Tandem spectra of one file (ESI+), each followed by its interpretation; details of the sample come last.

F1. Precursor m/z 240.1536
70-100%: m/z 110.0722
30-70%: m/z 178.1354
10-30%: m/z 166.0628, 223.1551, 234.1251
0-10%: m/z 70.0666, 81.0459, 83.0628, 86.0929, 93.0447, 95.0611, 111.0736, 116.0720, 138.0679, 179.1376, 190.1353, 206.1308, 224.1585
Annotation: Small ions: 70.0666 C4H8N+. Ranked ion formulas (unconfirmed): C12H22N3S+ (score 0.12, explains 50%). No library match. It comes off at 214 s.

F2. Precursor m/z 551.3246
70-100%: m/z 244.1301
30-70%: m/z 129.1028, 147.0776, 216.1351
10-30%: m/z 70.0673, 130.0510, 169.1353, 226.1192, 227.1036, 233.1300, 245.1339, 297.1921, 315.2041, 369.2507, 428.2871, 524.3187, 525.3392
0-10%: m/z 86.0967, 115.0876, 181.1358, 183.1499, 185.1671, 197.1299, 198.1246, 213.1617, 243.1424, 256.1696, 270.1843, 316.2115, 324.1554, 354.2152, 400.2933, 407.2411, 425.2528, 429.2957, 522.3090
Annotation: Mass differences fit HCN to 524.3187. Small ions: 130.0510 C5H8NO3+, 115.0876 C5H11N2O+, 86.0967 C5H12N+, 70.0673 C4H8N+. Formula: undetermined. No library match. It comes off at 220 s.

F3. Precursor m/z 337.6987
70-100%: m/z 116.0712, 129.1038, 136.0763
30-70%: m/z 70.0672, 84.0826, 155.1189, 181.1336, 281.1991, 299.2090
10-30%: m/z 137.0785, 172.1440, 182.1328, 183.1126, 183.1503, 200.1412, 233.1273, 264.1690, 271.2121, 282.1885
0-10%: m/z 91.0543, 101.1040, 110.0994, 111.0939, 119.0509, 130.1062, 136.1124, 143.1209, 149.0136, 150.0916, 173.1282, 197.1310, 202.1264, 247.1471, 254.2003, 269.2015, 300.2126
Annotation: Small ions: 116.0712 C5H10NO2+, 111.0939 C6H11N2+, 84.0826 C5H10N+, 70.0672 C4H8N+. Formula: undetermined. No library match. It comes off at 190 s.

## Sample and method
Source given for the study: food metagenome
Acquired on: maXis
Study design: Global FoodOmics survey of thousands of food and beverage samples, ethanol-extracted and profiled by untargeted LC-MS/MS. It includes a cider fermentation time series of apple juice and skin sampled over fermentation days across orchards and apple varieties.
Material: food
Extract: ethanol-water
Method: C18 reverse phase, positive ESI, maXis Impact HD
Data set: GFOP - Food - Plate1-26;28
